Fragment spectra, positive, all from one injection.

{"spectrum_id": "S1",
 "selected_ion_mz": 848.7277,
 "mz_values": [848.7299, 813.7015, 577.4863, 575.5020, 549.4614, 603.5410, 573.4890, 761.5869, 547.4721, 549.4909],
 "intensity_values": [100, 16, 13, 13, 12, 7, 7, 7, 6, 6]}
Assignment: Tentative composition C52H98NO7+. Confidence 0.77. Retention 9.0 min.
Assigned peaks: m/z 547.4721 C35H63O4+ | m/z 549.4909 C35H65O4+ | m/z 573.4890 C37H65O4+ | m/z 575.5020 C37H67O4+ | m/z 813.7015 C52H93O6+ (loss of H2O + NH3) | m/z 848.7299 C52H98NO7+ (precursor)

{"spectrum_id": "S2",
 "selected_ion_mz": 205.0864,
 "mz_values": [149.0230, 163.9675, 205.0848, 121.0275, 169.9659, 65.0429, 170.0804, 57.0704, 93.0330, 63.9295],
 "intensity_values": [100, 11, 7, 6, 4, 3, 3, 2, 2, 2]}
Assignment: Likely Monobutyl phthalate, CCCCOC(=O)c1ccccc1C(=O)O or a close isomer (C12H14O4, [M+H-H2O]+). Class: Benzene and substituted derivatives. Confidence 0.82. Retention 9.0 min.
Assigned peaks: m/z 121.0275 C7H5O2+ (loss of C5H8O) | m/z 149.0230 C8H5O3+ (loss of C4H8) | m/z 205.0848 C12H13O3+ (precursor)
Ranked candidates for C12H14O4 [M+H-H2O]+: Monobutyl phthalate, CCCCOC(=O)c1ccccc1C(=O)O, p=0.39 | none of these, p=0.61

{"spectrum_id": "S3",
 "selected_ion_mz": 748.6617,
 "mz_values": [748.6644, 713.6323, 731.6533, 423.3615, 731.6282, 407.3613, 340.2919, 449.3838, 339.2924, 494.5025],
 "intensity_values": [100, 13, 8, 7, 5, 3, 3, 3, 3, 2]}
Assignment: No confident formula. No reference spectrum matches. Retention 9.1 min.

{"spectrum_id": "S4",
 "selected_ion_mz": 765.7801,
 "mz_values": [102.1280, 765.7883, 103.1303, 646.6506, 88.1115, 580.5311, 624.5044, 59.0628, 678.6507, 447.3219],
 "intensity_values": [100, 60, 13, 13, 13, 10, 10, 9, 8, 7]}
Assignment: Fragments with one fitting formula: 102.1280 C6H16N+, 88.1115 C5H14N+. No confident formula. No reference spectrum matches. Retention 9.1 min.

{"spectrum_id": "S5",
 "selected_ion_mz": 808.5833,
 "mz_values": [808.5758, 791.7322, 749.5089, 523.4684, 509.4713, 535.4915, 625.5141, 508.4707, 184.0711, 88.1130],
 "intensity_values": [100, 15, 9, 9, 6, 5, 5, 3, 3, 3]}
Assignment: Precursor loses C3H9N to 749.5089. Fragments with one fitting formula: 88.1130 C5H14N+. No confident formula. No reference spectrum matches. Retention 9.5 min.

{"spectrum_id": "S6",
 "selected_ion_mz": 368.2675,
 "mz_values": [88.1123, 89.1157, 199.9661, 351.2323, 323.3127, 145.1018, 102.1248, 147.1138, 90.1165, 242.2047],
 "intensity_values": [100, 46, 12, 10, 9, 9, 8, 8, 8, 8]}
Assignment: Fragments with one fitting formula: 145.1018 C11H13+, 88.1123 C5H14N+. No confident formula. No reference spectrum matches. Retention 9.7 min.

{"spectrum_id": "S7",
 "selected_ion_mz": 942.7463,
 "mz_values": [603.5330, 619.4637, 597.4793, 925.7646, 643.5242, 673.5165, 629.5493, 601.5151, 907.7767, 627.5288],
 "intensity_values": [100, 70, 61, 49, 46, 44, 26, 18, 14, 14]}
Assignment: Likely formula C61H96O6 ([M+NH4]+, ion C61H100NO6+). Retention 9.9 min.

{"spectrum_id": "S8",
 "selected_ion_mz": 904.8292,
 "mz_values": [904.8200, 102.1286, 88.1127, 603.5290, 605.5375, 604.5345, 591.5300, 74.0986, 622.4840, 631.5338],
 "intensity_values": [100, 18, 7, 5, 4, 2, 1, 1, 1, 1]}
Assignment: Fragments with one fitting formula: 102.1286 C6H16N+, 88.1127 C5H14N+. No confident formula. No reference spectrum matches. Retention 10.1 min.

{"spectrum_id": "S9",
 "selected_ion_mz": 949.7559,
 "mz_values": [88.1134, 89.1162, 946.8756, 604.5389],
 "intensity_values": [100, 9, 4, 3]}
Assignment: Tentative composition C59H106KO6+. This ion alone may not settle the call. Retention 10.7 min.

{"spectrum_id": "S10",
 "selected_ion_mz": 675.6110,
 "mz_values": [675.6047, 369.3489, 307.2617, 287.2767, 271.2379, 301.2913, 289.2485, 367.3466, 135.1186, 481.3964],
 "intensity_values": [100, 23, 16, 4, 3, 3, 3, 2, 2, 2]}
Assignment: Tentatively the lipid CE 20:3 (C47H78O2, [M+H]+). This scan alone may not settle the call. Confidence 0.65. Retention 10.8 min.
Assigned peaks: m/z 307.2617 C20H35O2+ | m/z 369.3489 C27H45+ | m/z 675.6047 C47H79O2+ (precursor)

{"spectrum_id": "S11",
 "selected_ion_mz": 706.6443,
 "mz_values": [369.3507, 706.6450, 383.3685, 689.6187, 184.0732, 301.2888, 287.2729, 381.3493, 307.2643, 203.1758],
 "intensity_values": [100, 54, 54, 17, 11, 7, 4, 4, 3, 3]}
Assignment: Tentatively the lipid CE 21:3 (C48H80O2, [M+NH4]+). Confidence 0.94. Retention 10.9 min.
Assigned peaks: m/z 287.2729 C21H35+ | m/z 301.2888 C22H37+ | m/z 369.3507 C27H45+ | m/z 383.3685 C28H47+ | m/z 689.6187 C48H81O2+ (loss of NH3) | m/z 706.6450 C48H84NO2+ (precursor)

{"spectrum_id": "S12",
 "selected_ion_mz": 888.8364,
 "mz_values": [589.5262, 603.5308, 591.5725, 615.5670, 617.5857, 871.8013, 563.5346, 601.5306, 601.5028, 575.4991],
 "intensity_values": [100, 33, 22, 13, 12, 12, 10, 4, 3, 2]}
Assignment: Composition C57H110NO5+; not identified further. Retention 11.0 min.

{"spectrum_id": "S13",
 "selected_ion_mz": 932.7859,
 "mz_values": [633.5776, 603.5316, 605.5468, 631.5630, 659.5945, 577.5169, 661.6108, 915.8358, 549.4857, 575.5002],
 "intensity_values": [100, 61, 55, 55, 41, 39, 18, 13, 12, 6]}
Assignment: Tentative composition C57H106NO8+. Retention 11.0 min.
Assigned peaks: m/z 549.4857 C35H65O4+ | m/z 575.5002 C37H67O4+ | m/z 577.5169 C37H69O4+ | m/z 603.5316 C39H71O4+ | m/z 605.5468 C39H73O4+ | m/z 631.5630 C41H75O4+ | m/z 633.5776 C41H77O4+ | m/z 659.5945 C43H79O4+ | m/z 661.6108 C43H81O4+

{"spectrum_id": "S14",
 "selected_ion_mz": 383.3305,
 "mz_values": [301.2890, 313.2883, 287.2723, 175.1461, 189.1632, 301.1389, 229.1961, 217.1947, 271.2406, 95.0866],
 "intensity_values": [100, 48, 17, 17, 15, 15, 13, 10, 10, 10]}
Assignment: Formula candidates: C27H43O+ (66% of fragment height). Under C27H43O+: fragments: 313.2883 C23H37+, 301.2890 C22H37+, 287.2723 C21H35+, 271.2406 C20H31+, 229.1961 C17H25+, 217.1947 C16H25+, 189.1632 C14H21+. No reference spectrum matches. Retention 11.1 min.

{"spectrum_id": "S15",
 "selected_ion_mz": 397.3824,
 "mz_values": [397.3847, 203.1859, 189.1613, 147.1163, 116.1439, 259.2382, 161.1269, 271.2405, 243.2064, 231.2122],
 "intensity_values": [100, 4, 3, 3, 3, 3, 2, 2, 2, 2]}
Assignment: Tentative composition C29H49+. Retention 11.2 min.

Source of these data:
Organism or sample type: Homo sapiens
Study design: Lipidomics of HuH-7_Lok liver cells with stable overexpression of NAFLD-associated genes (TM6SF2 wild type and E167K variant) or antisense knockdown, grown in delipidated serum medium and loaded with oleic acid. The design compares variant and wild-type overexpression with vector controls, and knockdown with scrambled controls.
Method: positive mode QTOF
Time: 24 hours
Genotype: TM6SF2 E167K overexpression
Treatment: BSA-oleic acid
Strain: HuH-7_Lok
Dose: 200 uM
Material: cells
Medium: delipidated serum DMEM
Dataset: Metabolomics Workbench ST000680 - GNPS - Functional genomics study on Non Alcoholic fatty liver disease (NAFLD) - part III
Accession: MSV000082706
